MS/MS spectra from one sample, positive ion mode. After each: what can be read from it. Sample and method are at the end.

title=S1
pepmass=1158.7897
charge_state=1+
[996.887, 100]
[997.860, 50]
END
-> Ion formula probably C60H113NNaO18+. This ion alone may not settle the call. tR 23.9 min.

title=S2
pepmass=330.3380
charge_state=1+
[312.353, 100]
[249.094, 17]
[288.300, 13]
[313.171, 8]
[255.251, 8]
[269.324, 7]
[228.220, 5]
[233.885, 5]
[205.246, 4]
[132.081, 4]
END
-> Ion formula probably C20H44NO2+. Much of the strong signal is not assigned to this ion. tR 24.0 min.

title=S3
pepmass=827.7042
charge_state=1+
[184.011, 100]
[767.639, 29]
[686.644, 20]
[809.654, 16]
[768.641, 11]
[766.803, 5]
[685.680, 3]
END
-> Ion formula probably C48H96N2O6P+. A better scan would help confirm this. tR 24.0 min.

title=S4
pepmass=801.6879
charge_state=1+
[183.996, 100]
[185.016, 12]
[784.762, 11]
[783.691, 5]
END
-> Ion formula probably C46H94N2O6P+. tR 24.0 min.

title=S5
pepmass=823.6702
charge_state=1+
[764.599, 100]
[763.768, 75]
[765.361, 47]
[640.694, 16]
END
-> Likely the lipid SM 41:1;O2 (C46H93N2O6P, [M+Na]+). Much of the strong signal is not assigned to this ion. tR 24.0 min.

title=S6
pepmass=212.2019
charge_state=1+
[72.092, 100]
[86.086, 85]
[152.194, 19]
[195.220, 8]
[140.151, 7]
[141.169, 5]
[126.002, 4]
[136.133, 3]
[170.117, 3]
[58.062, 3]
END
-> Ion formula probably C13H26NO+. Much of the strong signal is not assigned to this ion. tR 24.0 min.

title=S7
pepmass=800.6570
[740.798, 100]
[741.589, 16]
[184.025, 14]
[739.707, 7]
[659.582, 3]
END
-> Ion formula probably C46H91NO7P+. A better scan would help confirm this. Much of the strong signal is not assigned to this ion. tR 24.1 min.

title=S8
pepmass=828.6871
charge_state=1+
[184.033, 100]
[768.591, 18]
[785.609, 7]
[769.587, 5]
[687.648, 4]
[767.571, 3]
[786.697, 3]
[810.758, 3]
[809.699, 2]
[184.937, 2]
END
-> Tentatively the lipid PC O-40:2 (C48H94NO7P, [M+H]+). A better scan would help confirm this. tR 24.2 min.

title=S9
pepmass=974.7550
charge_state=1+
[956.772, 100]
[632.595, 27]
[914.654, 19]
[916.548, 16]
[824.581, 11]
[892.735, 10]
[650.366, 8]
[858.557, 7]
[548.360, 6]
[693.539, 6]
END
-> Ion formula probably C54H104NO13+. A better scan would help confirm this. Much of the strong signal is not assigned to this ion. tR 24.2 min.

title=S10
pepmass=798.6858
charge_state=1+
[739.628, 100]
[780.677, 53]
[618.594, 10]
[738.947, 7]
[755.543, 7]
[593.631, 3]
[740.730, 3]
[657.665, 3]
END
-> Ion formula probably C47H92NO8+. A better scan would help confirm this. tR 24.3 min.

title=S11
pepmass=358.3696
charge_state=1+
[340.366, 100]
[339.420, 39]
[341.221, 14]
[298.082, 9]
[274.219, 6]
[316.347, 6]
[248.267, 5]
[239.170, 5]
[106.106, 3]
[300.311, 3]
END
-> Ion formula probably C22H48NO2+. tR 24.3 min.

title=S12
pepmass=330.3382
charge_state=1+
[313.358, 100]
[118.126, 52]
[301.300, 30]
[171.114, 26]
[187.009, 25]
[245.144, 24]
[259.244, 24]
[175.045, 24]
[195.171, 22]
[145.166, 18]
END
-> Ion formula probably C20H44NO2+. Much of the strong signal is not assigned to this ion. tR 24.3 min.

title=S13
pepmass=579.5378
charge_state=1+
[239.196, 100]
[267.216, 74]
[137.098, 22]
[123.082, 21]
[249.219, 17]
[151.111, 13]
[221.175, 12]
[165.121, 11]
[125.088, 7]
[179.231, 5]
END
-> Composition C37H71O4+; not identified further. A better scan would help confirm this. Much of the strong signal is not assigned to this ion. tR 24.4 min.

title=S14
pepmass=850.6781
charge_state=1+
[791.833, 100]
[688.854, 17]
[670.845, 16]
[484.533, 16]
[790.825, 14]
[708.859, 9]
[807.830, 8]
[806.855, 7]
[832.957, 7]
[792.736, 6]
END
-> Ion formula probably C48H93NNaO9+. This ion alone may not settle the call. tR 24.4 min.

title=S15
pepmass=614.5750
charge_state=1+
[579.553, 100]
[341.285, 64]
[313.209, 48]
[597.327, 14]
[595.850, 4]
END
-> Ion formula probably C37H76NO5+. Much of the strong signal is not assigned to this ion. tR 24.4 min.

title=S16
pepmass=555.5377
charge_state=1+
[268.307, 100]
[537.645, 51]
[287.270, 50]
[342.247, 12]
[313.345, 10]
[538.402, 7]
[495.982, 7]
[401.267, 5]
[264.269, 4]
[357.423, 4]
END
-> Ion formula probably C35H71O4+. This ion alone may not settle the call. Much of the strong signal is not assigned to this ion. tR 24.4 min.

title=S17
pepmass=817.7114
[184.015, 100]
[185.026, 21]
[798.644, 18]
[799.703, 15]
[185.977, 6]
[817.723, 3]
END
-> Ion formula probably C47H96N2O6P+. What was isolated is the M+2 isotope of that ion. tR 24.5 min.

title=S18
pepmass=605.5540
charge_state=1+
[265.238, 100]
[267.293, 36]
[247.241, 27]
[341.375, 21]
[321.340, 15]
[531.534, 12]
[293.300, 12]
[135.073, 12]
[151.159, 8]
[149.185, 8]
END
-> Composition C39H73O4+; not identified further. A better scan would help confirm this. Much of the strong signal is not assigned to this ion. tR 24.5 min.

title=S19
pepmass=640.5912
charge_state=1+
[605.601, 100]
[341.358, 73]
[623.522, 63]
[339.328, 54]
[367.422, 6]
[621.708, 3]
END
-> Ion formula probably C39H78NO5+. A better scan would help confirm this. Much of the strong signal is not assigned to this ion. tR 24.5 min.

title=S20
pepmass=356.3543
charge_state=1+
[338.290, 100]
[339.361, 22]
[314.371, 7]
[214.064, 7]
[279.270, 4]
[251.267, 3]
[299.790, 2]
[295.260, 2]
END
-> Ion formula probably C22H46NO2+. Much of the strong signal is not assigned to this ion. tR 24.5 min.

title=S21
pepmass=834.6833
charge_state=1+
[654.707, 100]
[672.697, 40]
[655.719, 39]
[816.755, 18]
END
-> Ion formula probably C48H93NNaO8+. This ion alone may not settle the call. tR 24.6 min.

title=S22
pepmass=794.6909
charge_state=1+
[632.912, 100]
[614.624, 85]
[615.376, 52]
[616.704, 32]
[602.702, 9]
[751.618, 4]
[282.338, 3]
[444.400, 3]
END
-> Ion formula probably C48H92NO7+. Much of the strong signal is not assigned to this ion. tR 24.6 min.

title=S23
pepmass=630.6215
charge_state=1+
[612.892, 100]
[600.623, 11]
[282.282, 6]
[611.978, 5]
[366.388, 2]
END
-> Composition C42H80NO2+; not identified further. A better scan would help confirm this. Much of the strong signal is not assigned to this ion. tR 24.6 min.

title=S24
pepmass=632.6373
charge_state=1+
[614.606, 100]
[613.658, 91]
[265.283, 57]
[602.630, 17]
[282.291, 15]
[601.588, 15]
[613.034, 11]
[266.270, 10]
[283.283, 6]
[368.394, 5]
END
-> Composition C42H82NO2+; not identified further. A better scan would help confirm this. Much of the strong signal is not assigned to this ion. tR 24.6 min.

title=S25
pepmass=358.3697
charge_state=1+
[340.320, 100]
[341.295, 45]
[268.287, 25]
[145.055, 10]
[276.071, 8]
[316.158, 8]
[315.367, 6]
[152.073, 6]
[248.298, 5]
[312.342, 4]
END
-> Ion formula probably C22H48NO2+. tR 24.7 min.

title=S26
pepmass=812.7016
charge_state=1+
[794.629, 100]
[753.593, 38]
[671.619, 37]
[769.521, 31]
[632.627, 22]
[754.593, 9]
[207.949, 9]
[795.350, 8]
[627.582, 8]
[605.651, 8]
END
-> Ion formula probably C48H94NO8+. Much of the strong signal is not assigned to this ion. tR 24.7 min.

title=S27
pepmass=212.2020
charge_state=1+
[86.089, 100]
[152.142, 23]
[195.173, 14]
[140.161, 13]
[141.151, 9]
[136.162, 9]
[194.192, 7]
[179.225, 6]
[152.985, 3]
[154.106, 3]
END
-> Ion formula probably C13H26NO+. Much of the strong signal is not assigned to this ion. tR 24.8 min.

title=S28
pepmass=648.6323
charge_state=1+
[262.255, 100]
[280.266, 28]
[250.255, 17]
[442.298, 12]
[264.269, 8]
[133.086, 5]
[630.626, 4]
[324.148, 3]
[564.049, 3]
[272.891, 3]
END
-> Ion C42H82NO3+, likely [M+H]+ of C42H81NO3; structure open. A better scan would help confirm this. tR 24.8 min.
Fragment ions: 250.255: C17H32N+; 262.255: C18H32N+; 280.266: C18H34NO+

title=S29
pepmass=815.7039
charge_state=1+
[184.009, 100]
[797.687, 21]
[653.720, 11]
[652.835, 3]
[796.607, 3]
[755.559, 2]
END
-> Ion formula probably C47H96N2O6P+. A better scan would help confirm this. tR 24.8 min.

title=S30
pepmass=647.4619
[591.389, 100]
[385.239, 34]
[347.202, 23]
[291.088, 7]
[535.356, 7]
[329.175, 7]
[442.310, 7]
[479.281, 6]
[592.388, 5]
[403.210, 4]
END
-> Composition C42H64O3P+; not identified further. A better scan would help confirm this. Much of the strong signal is not assigned to this ion. tR 24.9 min.

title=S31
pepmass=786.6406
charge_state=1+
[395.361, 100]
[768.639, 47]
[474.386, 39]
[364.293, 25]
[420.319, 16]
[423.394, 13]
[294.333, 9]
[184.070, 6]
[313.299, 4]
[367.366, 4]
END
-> Ion formula probably C45H89NO7P+. Much of the strong signal is not assigned to this ion. tR 24.9 min.

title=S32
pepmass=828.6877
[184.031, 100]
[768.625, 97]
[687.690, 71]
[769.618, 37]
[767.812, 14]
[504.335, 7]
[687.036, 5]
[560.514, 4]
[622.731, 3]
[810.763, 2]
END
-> Ion formula probably C48H95NO7P+. A better scan would help confirm this. tR 24.9 min.

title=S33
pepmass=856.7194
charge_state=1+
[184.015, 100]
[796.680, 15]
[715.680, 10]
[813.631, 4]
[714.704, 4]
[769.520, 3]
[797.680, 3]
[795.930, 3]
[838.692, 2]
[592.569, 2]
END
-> Ion formula probably C50H99NO7P+. A better scan would help confirm this. tR 25.0 min.

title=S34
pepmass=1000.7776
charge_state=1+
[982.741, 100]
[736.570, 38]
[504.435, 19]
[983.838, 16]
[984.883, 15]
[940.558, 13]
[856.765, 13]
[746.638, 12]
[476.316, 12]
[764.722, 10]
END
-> Tentatively the lipid PC 52:7 (C60H107NO8P, [M]+). A better scan would help confirm this. tR 25.0 min.
Fragment ions: 476.316: C24H47NO6P+; 736.570: C43H79NO6P+; 982.741: C60H103O8P+•

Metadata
Species: Homo sapiens
MS platform: LTQ Orbitrap Velos
Sample metadata: treatment: viral protein E plasmid; material: cells; time: 48 h; strain: HEK293T
Dataset: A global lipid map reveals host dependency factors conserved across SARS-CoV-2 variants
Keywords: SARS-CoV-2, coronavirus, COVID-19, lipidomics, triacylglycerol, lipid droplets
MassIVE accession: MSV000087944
